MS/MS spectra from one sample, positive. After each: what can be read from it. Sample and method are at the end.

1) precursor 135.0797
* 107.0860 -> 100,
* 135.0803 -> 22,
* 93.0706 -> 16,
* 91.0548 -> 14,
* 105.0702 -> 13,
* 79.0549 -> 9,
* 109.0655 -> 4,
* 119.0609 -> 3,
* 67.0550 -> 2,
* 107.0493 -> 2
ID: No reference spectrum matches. No formula scored well. Neutral losses: CO to 107.0860, CH2O to 105.0702. Small ions: 107.0860 C8H11+, 105.0702 C8H9+, 93.0706 C7H9+, 91.0548 C7H7+, 79.0549 C6H7+. RT = 3.8 min

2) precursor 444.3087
* 399.2505 -> 100 = C18H40O7P+,
* 299.1615 -> 44,
* 199.0730 -> 41 = C6H16O5P+,
* 57.0708 -> 31 = C4H9+,
* 101.0966 -> 21 = C6H13O+,
* 83.0861 -> 11 = C6H11+,
* 55.0552 -> 10 = C4H7+,
* 143.0106 -> 7 = C2H8O5P+,
* 98.9846 -> 7 = H4O4P+
ID: C20H47NO7P+; most likely C20H43O7P as [M+NH4]+. No structure assigned. Likely class: Organic phosphoric acids and derivatives. RT = 4.7 min

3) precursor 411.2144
* 411.2132 -> 100 = C23H32NaO5+ precursor,
* 156.0395 -> 34,
* 169.0468 -> 29 = C6H10NaO4+,
* 351.1908 -> 23,
* 97.0264 -> 16 = C3H6NaO2+,
* 281.1364 -> 11 = C13H22NaO5+,
* 113.0212 -> 11 = C3H6NaO3+,
* 96.0187 -> 10,
* 240.1333 -> 5,
* 245.1161 -> 3 = C13H18NaO3+
ID: Best ion formula, uncertain: C23H32NaO5+. RT = 4.7 min.
Candidates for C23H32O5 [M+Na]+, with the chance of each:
  11alpha,17beta-Dihydroxyandrost-4-en-3-one diacetate, CC(=O)OC1CC2(C)C(OC(C)=O)CCC2C2CCC3=CC(=O)CCC3(C)C12: 13%
  CC(=O)OC1CCC2(C)C(=CC(=O)C3C2CCC2(C)C(OC(C)=O)CCC32)C1: 9%
  6beta,17beta-Dihydroxyandrost-4-en-3-one diacetate, CC(=O)OC1CC2C(CCC3(C)C(OC(C)=O)CCC23)C2(C)CCC(=O)C=C12: 7%
  something else: 71%

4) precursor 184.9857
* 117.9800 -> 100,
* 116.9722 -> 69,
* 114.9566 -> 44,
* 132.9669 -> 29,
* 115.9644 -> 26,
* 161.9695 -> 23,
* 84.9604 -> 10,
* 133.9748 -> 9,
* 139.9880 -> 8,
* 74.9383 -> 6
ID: Likely inorganic or metal-containing ion. RT = 5.8 min

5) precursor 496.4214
* 89.0603 -> 100,
* 479.3950 -> 45 = C26H55O7+,
* 133.0856 -> 39,
* 283.1744 -> 25,
* 57.0707 -> 24 = C4H9+,
* 71.0862 -> 20 = C5H11+,
* 407.1897 -> 12,
* 177.1119 -> 7,
* 407.2361 -> 7,
* 85.1017 -> 6 = C6H13+
ID: [M+NH4]+ of C26H54O7; a weak lead is 3,6,9,12,15,18-Hexaoxadotriacontan-1-ol, CCCCCCCCCCCCCCOCCOCCOCCOCCOCCOCCO or something close to it. Likely class: Organooxygen compounds. RT = 6.1 min.
Candidates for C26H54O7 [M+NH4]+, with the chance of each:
  3,6,9,12,15,18-Hexaoxadotriacontan-1-ol, CCCCCCCCCCCCCCOCCOCCOCCOCCOCCOCCO: 58%
  something else: 42%

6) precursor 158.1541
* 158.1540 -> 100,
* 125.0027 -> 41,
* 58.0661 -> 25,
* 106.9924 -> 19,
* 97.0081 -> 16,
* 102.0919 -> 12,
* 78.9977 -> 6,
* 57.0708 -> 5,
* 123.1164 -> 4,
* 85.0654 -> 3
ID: Best ion formula, uncertain: C9H20NO+. The call may need more than this one scan. RT = 4.8 min

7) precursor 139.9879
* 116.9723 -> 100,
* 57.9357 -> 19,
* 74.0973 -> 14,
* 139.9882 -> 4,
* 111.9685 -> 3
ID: Likely inorganic or metal-containing ion. This scan alone may not settle the call. RT = 6.0 min

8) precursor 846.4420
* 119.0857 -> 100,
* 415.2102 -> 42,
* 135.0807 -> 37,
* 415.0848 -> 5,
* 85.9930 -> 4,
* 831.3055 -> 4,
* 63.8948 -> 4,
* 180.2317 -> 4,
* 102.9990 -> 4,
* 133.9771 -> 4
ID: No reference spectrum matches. No formula scored well. Small ions: 135.0807 C9H11O+, 119.0857 C9H11+. RT = 3.8 min

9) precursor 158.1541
* 158.1542 -> 100 = C9H20NO+ precursor,
* 58.0661 -> 24 = C3H8N+,
* 102.0919 -> 12 = C5H12NO+,
* 72.0816 -> 6 = C4H10N+,
* 123.1172 -> 5 = C9H15+,
* 57.0709 -> 4 = C4H9+,
* 98.0971 -> 4 = C6H12N+,
* 125.0028 -> 3,
* 85.0654 -> 2 = C5H9O+,
* 70.0661 -> 2 = C4H8N+
ID: [M+H]+ of C9H19NO, probably 2,2,6,6-Tetramethyl-4-piperidinol, CC1(C)CC(O)CC(C)(C)N1. RT = 5.9 min.
Candidates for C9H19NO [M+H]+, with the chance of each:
  2,2,6,6-Tetramethyl-4-piperidinol, CC1(C)CC(O)CC(C)(C)N1: 75%
  something else: 25%

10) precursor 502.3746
* 89.0604 -> 100,
* 485.3474 -> 98 = C27H49O7+,
* 121.0650 -> 66 = C8H9O+,
* 71.0864 -> 52 = C5H11+,
* 359.2069 -> 49 = C18H31O7+,
* 133.0862 -> 45,
* 165.0909 -> 31 = C10H13O2+,
* 85.1018 -> 29 = C6H13+,
* 291.2320 -> 21,
* 57.0707 -> 13 = C4H9+
ID: [M+NH4]+ of C27H48O7; a weak lead is CCCCCCCCCc1ccc(OCCOCCOCCOCCOCCOCCO)cc1 or something close to it. Likely class: Benzene and substituted derivatives. RT = 5.2 min.
Candidates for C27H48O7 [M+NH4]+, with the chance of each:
  CCCCCCC(C)(C)c1ccc(OCCOCCOCCOCCOCCOCCO)cc1: 21%
  CCCCCCCCCc1ccc(OCCOCCOCCOCCOCCOCCO)cc1: 14%
  something else: 65%

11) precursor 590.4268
* 89.0604 -> 100,
* 133.0857 -> 43,
* 573.4007 -> 42 = C31H57O9+,
* 590.4283 -> 38 = C31H60NO9+ precursor,
* 71.0863 -> 30 = C5H11+,
* 121.0650 -> 26 = C8H9O+,
* 85.1018 -> 24 = C6H13+,
* 291.2323 -> 23 = C19H31O2+,
* 247.2053 -> 18,
* 57.0708 -> 17 = C4H9+
ID: [M+NH4]+ of C31H56O9; a weak lead is CCCCCCCCCc1ccc(OCCOCCOCCOCCOCCOCCOCCOCCO)cc1 or something close to it. Likely class: Phenol ethers. RT = 5.2 min.
Candidates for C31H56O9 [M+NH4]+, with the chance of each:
  CCCCCCCCCc1ccc(OCCOCCOCCOCCOCCOCCOCCOCCO)cc1: 42%
  CCCCCCC(C)(C)c1ccc(OCCOCCOCCOCCOCCOCCOCCOCCO)cc1: 7%
  CCC(C)CCC(CC)c1ccc(OCCOCCOCCOCCOCCOCCOCCOCCO)cc1: 3%
  something else: 48%

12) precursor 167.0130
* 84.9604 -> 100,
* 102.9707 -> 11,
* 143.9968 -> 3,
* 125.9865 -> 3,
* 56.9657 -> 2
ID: Likely inorganic or metal-containing ion. RT = 5.7 min

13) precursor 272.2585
* 272.2583 -> 100 = C16H34NO2+ precursor,
* 58.0661 -> 30 = C3H8N+,
* 104.0711 -> 29 = C4H10NO2+,
* 57.0708 -> 11 = C4H9+,
* 71.0863 -> 7 = C5H11+,
* 85.1019 -> 3 = C6H13+,
* 102.0554 -> 1 = C4H8NO2+
ID: [M+H]+ of C16H33NO2; probably 2-(Dodecyldimethylammonio)acetate, CCCCCCCCCCCC[N+](C)(C)CC(=O)[O-] or a near isomer. Likely class: Carboxylic acids and derivatives. RT = 3.5 min.
Candidates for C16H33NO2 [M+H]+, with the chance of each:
  2-(Dodecyldimethylammonio)acetate, CCCCCCCCCCCC[N+](C)(C)CC(=O)[O-]: 82%
  something else: 18%

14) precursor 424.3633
* 89.0604 -> 100,
* 407.3368 -> 65 = C22H47O6+,
* 133.0862 -> 35,
* 71.0863 -> 31 = C5H11+,
* 57.0709 -> 30 = C4H9+,
* 85.1019 -> 20 = C6H13+,
* 239.1494 -> 15 = C10H23O6+,
* 177.1126 -> 7,
* 73.0656 -> 6 = C4H9O+,
* 257.2465 -> 5
ID: [M+NH4]+ of C22H46O6; a weak lead is Laureth-5, CCCCCCCCCCCCOCCOCCOCCOCCOCCO or something close to it. Likely class: Organooxygen compounds. RT = 5.4 min.
Candidates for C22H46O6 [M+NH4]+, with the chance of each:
  Laureth-5, CCCCCCCCCCCCOCCOCCOCCOCCOCCO: 69%
  CCCCCC(C)CCCCCOCCOCCOCCOCCOCCO: 7%
  CCCCCCCCC(C)CCOCCOCCOCCOCCOCCO: 6%
  CCCCCCC(C)CCCCOCCOCCOCCOCCOCCO: 3%
  something else: 15%

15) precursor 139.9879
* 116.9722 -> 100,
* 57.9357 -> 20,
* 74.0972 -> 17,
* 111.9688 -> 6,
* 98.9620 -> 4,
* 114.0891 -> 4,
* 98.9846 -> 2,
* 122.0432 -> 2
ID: Likely inorganic or metal-containing ion. RT = 4.2 min

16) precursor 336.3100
* 89.0604 -> 100,
* 319.2835 -> 67,
* 151.0966 -> 57 = C6H15O4+,
* 57.0708 -> 31 = C4H9+,
* 71.0863 -> 26 = C5H11+,
* 133.0867 -> 24,
* 95.0861 -> 14 = C7H11+,
* 85.1017 -> 14 = C6H13+,
* 81.0706 -> 13 = C6H9+,
* 69.0709 -> 7 = C5H9+
ID: [M+NH4]+ of C18H38O4; probably Triethylene Glycol Monododecyl Ether, CCCCCCCCCCCCOCCOCCOCCO or a near isomer. Likely class: Organooxygen compounds. RT = 5.5 min.
Candidates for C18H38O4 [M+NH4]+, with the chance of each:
  Triethylene Glycol Monododecyl Ether, CCCCCCCCCCCCOCCOCCOCCO: 78%
  2-[2-[2-(10-methylundecoxy)ethoxy]ethoxy]ethanol, CC(C)CCCCCCCCCOCCOCCOCCO: 3%
  something else: 19%

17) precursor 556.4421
* 89.0603 -> 100 = C4H9O2+,
* 133.0863 -> 38 = C6H13O3+,
* 539.4134 -> 27,
* 71.0862 -> 23 = C5H11+,
* 57.0707 -> 19 = C4H9+,
* 556.4383 -> 18 = C28H62NO9+ precursor,
* 85.1017 -> 18 = C6H13+,
* 177.1115 -> 10,
* 371.2274 -> 7 = C16H35O9+,
* 407.2157 -> 6
ID: [M+NH4]+ of C28H58O9; probably Octaethylene glycol monododecyl ether, CCCCCCCCCCCCOCCOCCOCCOCCOCCOCCOCCOCCO or a near isomer. Likely class: Organooxygen compounds. RT = 5.4 min.
Candidates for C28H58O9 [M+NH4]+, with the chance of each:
  Octaethylene glycol monododecyl ether, CCCCCCCCCCCCOCCOCCOCCOCCOCCOCCOCCOCCO: 72%
  something else: 28%

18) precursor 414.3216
* 271.1534 -> 100,
* 121.0650 -> 77 = C8H9O+,
* 89.0603 -> 48,
* 369.1261 -> 46,
* 71.0864 -> 42 = C5H11+,
* 85.1017 -> 26 = C6H13+,
* 397.2937 -> 25,
* 57.0707 -> 21 = C4H9+,
* 165.0907 -> 12 = C10H13O2+,
* 93.0703 -> 12 = C7H9+
ID: C23H44NO5+; most likely C23H40O5 as [M+NH4]+. No structure assigned. RT = 5.2 min.
Candidates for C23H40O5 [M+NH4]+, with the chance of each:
  CCCCCCC(C)(C)c1ccc(OCCOCCOCCOCCO)cc1: 30%
  something else: 70%

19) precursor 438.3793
* 89.0603 -> 100,
* 239.1487 -> 89 = C10H23O6+,
* 133.0860 -> 53,
* 421.3528 -> 12 = C23H49O6+,
* 177.1127 -> 7,
* 195.1224 -> 5 = C8H19O5+,
* 119.0861 -> 4 = C9H11+,
* 71.0863 -> 4,
* 151.0969 -> 2,
* 57.0707 -> 2
ID: C23H52NO6+; most likely C23H48O6 as [M+NH4]+. No structure assigned. Likely class: Organooxygen compounds. RT = 5.7 min.
Candidates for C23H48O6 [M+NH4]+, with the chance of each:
  2-[2-[2-[2-(2-tridecoxyethoxy)ethoxy]ethoxy]ethoxy]ethanol, CCCCCCCCCCCCCOCCOCCOCCOCCOCCO: 20%
  CCCCCCCCCCCC(C)OCCOCCOCCOCCOCCO (in silico): 11%
  something else: 69%

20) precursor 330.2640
* 113.0600 -> 100 = C6H9O2+,
* 67.0551 -> 95 = C5H7+,
* 131.0705 -> 35 = C6H11O3+,
* 85.0653 -> 33 = C5H9O+,
* 313.2374 -> 31 = C18H33O4+,
* 95.0862 -> 31 = C7H11+,
* 95.0498 -> 25 = C6H7O+,
* 109.1013 -> 15 = C8H13+,
* 315.0820 -> 14,
* 98.9849 -> 9
ID: C18H36NO4+; most likely C18H32O4 as [M+NH4]+. No structure assigned. RT = 4.7 min

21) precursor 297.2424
* 279.2316 -> 100,
* 69.0707 -> 72 = C5H9+,
* 153.1272 -> 66 = C10H17O+,
* 67.0550 -> 43 = C5H7+,
* 95.0861 -> 41 = C7H11+,
* 81.0706 -> 40 = C6H9+,
* 93.0704 -> 38 = C7H9+,
* 55.0188 -> 33 = C3H3O+,
* 83.0860 -> 28 = C6H11+,
* 121.1013 -> 25 = C9H13+
ID: The ion is C18H33O3+. Likely class: Fatty Acyls. RT = 5.1 min

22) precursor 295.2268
* 277.2160 -> 100 = C18H29O2+,
* 151.1120 -> 41 = C10H15O+,
* 81.0342 -> 38 = C5H5O+,
* 81.0706 -> 35 = C6H9+,
* 67.0551 -> 34 = C5H7+,
* 69.0707 -> 34 = C5H9+,
* 93.0705 -> 32 = C7H9+,
* 95.0498 -> 30 = C6H7O+,
* 79.0550 -> 28 = C6H7+,
* 107.0860 -> 24 = C8H11+
ID: A weak lead: FA 18:3;O, C18H30O3, [M+H]+. RT = 4.8 min

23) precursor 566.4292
* 86.0971 -> 100 = C5H12N+,
* 227.1751 -> 57,
* 199.1804 -> 54 = C11H23N2O+,
* 453.3427 -> 24,
* 340.2584 -> 20,
* 566.4291 -> 15 = C30H56N5O5+ precursor,
* 295.2367 -> 10,
* 154.1591 -> 7 = C10H20N+,
* 538.4310 -> 6,
* 267.2429 -> 6
ID: [M+H]+ of C30H55N5O5; a weak lead is Viscumamide, CCC(C)C1NC(=O)C(CC(C)C)NC(=O)C(C(C)CC)NC(=O)C(CC(C)C)NC(=O)C(CC(C)C)NC1=O or something close to it. Likely class: Carboxylic acids and derivatives. RT = 4.6 min.
Candidates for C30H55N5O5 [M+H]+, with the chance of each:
  CC(C)CC1NC(=O)C(CC(C)C)NC(=O)C(CC(C)C)NC(=O)C(CC(C)C)NC(=O)C(CC(C)C)NC1=O: 19%
  Viscumamide, CCC(C)C1NC(=O)C(CC(C)C)NC(=O)C(C(C)CC)NC(=O)C(CC(C)C)NC(=O)C(CC(C)C)NC1=O: 13%
  Clavatustide C, CCC(C)C1NC(=O)C(CC(C)C)NC(=O)C(CC(C)C)NC(=O)C(CC(C)C)NC(=O)C(C(C)CC)NC1=O: 7%
  Cyclo-(L-Ile-Leu-Leu-Leu-Leu), CCC(C)C1NC(=O)C(CC(C)C)NC(=O)C(CC(C)C)NC(=O)C(CC(C)C)NC(=O)C(CC(C)C)NC1=O: 7%
  something else: 54%

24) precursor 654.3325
* 637.3057 -> 100 = C33H51O8P2+,
* 581.2432 -> 52 = C29H43O8P2+,
* 337.0241 -> 37 = C11H15O8P2+,
* 525.1777 -> 27,
* 147.1171 -> 17 = C11H15+,
* 393.0866 -> 17 = C15H23O8P2+,
* 57.0708 -> 14 = C4H9+,
* 83.0498 -> 9 = C5H7O+,
* 469.1187 -> 5 = C21H27O8P2+,
* 637.2039 -> 4
ID: Tentatively CC(C)(C)c1ccc(OP2(=O)OCC3(CO2)COP(=O)(Oc2ccc(C(C)(C)C)cc2C(C)(C)C)OC3)c(C(C)(C)C)c1 (C33H50O8P2, [M+NH4]+). Likely class: Organic phosphoric acids and derivatives. RT = 6.0 min.
Candidates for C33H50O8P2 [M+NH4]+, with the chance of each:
  CC(C)(C)c1ccc(OP2(=O)OCC3(CO2)COP(=O)(Oc2ccc(C(C)(C)C)cc2C(C)(C)C)OC3)c(C(C)(C)C)c1: 66%
  something else: 34%

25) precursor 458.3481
* 441.3213 -> 100 = C25H45O6+,
* 315.1804 -> 96 = C16H27O6+,
* 89.0604 -> 89,
* 121.0650 -> 85 = C8H9O+,
* 71.0864 -> 49 = C5H11+,
* 133.0861 -> 39,
* 165.0911 -> 37 = C10H13O2+,
* 85.1019 -> 31 = C6H13+,
* 57.0708 -> 24 = C4H9+,
* 247.2060 -> 16 = C17H27O+
ID: [M+NH4]+ of C25H44O6; a weak lead is CCCCCCC(C)(C)c1ccc(OCCOCCOCCOCCOCCO)cc1 or something close to it. Likely class: Benzene and substituted derivatives. RT = 5.2 min.
Candidates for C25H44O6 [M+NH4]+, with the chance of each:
  CCCCCCC(C)(C)c1ccc(OCCOCCOCCOCCOCCO)cc1: 40%
  CCCCCCCCCc1ccc(OCCOCCOCCOCCOCCO)cc1: 12%
  CCC(C)CCC(CC)c1ccc(OCCOCCOCCOCCOCCO)cc1: 3%
  something else: 45%

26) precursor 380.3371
* 89.0604 -> 100,
* 363.3105 -> 91 = C20H43O5+,
* 133.0860 -> 30,
* 71.0864 -> 29 = C5H11+,
* 57.0708 -> 27 = C4H9+,
* 195.1228 -> 27 = C8H19O5+,
* 85.1020 -> 17 = C6H13+,
* 177.1119 -> 8,
* 107.0707 -> 4,
* 99.1176 -> 4
ID: [M+NH4]+ of C20H42O5; probably 3,6,9,12-Tetraoxatetracosan-1-ol, CCCCCCCCCCCCOCCOCCOCCOCCO or a near isomer. Likely class: Organooxygen compounds. RT = 5.4 min.
Candidates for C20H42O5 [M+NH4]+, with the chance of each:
  3,6,9,12-Tetraoxatetracosan-1-ol, CCCCCCCCCCCCOCCOCCOCCOCCO: 81%
  2-[2-[2-[2-(3-methylundecoxy)ethoxy]ethoxy]ethoxy]ethanol, CCCCCCCCC(C)CCOCCOCCOCCOCCO: 6%
  something else: 13%

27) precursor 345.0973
* 345.0974 -> 100 = C18H17O7+ precursor,
* 330.0738 -> 60 = C17H14O7+•,
* 315.0501 -> 35 = C16H11O7+,
* 287.0554 -> 7 = C15H11O6+,
* 259.0614 -> 3 = C14H11O5+,
* 329.0661 -> 2
ID: Tentatively Pachypodol, COc1cc(O)c2c(=O)c(OC)c(-c3ccc(O)c(OC)c3)oc2c1 (C18H16O7, [M+H]+). Likely class: Flavonoids. RT = 3.5 min.
Candidates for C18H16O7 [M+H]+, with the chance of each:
  Pachypodol, COc1cc(O)c2c(=O)c(OC)c(-c3ccc(O)c(OC)c3)oc2c1: 51%
  Ayanin, COc1cc(O)c2c(=O)c(OC)c(-c3ccc(OC)c(O)c3)oc2c1: 11%
  something else: 38%

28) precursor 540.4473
* 89.0603 -> 100,
* 133.0859 -> 41,
* 327.2015 -> 36 = C14H31O8+,
* 177.1124 -> 10,
* 407.2335 -> 10,
* 407.2807 -> 9,
* 361.6994 -> 5,
* 53.9216 -> 5
ID: [M+NH4]+ of C28H58O8; a weak lead is CCCCCCCCCCCCCCOCCOCCOCCOCCOCCOCCOCCO or something close to it. Likely class: Organooxygen compounds. RT = 6.0 min.
Candidates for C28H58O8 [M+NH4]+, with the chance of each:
  CCCCCCCCCCCCCCOCCOCCOCCOCCOCCOCCOCCO: 60%
  something else: 40%

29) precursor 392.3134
* 262.1776 -> 100 = C14H25NNaO2+,
* 392.3130 -> 35 = C22H43NNaO3+ precursor,
* 150.0265 -> 11,
* 149.0235 -> 10,
* 374.3025 -> 6,
* 81.0191 -> 3,
* 192.1351 -> 2
ID: C22H43NNaO3+; most likely C22H43NO3 as [M+Na]+. No structure assigned. Another ion of the same compound would help confirm this. RT = 5.5 min

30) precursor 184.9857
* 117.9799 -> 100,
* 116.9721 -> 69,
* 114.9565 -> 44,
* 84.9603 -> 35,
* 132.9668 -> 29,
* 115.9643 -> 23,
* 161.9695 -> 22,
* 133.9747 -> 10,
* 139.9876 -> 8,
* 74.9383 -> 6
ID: Likely inorganic or metal-containing ion. RT = 4.3 min

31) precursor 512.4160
* 89.0604 -> 100 = C4H9O2+,
* 495.3882 -> 41,
* 57.0708 -> 36 = C4H9+,
* 133.0861 -> 34 = C6H13O3+,
* 71.0862 -> 23 = C5H11+,
* 85.1019 -> 17 = C6H13+,
* 177.1127 -> 13 = C8H17O4+,
* 327.2026 -> 11 = C14H31O8+,
* 512.4161 -> 8 = C26H58NO8+ precursor,
* 73.0656 -> 5 = C4H9O+
ID: [M+NH4]+ of C26H54O8; a weak lead is Dodecylheptaglycol, CCCCCCCCCCCCOCCOCCOCCOCCOCCOCCOCCO or something close to it. Likely class: Organooxygen compounds. RT = 5.4 min.
Candidates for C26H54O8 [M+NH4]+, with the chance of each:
  Dodecylheptaglycol, CCCCCCCCCCCCOCCOCCOCCOCCOCCOCCOCCO: 52%
  something else: 48%

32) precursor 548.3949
* 191.1430 -> 100 = C13H19O+,
* 175.1481 -> 83 = C13H19+,
* 548.3944 -> 61 = C32H54NO6+ precursor,
* 119.0856 -> 19 = C9H11+,
* 133.1014 -> 18 = C10H13+,
* 235.1685 -> 17,
* 173.1327 -> 17 = C13H17+,
* 217.1581 -> 9,
* 105.0703 -> 9 = C8H9+,
* 407.2585 -> 9
ID: Best ion formula, uncertain: C32H54NO6+. RT = 5.4 min.
Candidates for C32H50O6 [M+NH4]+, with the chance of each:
  CC(=O)OC1CC2(C)C(CCC3(C)C2CC=C2C4C(C)C(C)CCC4(C(=O)O)CCC23C)C(C)(CO)C1O: 8%
  CC(=O)OCC(C)C1CCC2(C(=O)O)CCC3(C)C(CCC4C5(C)CCC(=O)C(C)(C)C5CC(O)C43C)C12: 8%
  COC(=O)C12CCC(C)C(C)(O)C1C1=CCC3C4(C)CCC(O)C(C)(C(=O)OC)C4CCC3(C)C1(C)CC2: 5%
  COC(=O)C12CCC(C)(C)CC1C1=CCC3C4(C)CC(OC)C(O)C(C)(C(=O)O)C4CCC3(C)C1(C)CC2: 4%
  something else: 75%

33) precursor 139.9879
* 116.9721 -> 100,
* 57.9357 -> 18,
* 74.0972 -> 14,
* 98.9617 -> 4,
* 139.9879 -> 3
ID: Likely inorganic or metal-containing ion. This scan alone may not settle the call. RT = 5.1 min

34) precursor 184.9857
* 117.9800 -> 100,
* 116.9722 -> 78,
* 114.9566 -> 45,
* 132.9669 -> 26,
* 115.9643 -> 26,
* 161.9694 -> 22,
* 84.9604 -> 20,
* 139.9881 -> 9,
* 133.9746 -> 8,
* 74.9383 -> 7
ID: Likely inorganic or metal-containing ion. RT = 5.2 min

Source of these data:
Sample origin: Croton thorelii
Mass spectrometer: Q Exactive
Method: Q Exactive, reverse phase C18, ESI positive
Material: leaves
Extract: ethyl acetate (100%)
Dataset: sdiv ecometabolomics toydataset
Repository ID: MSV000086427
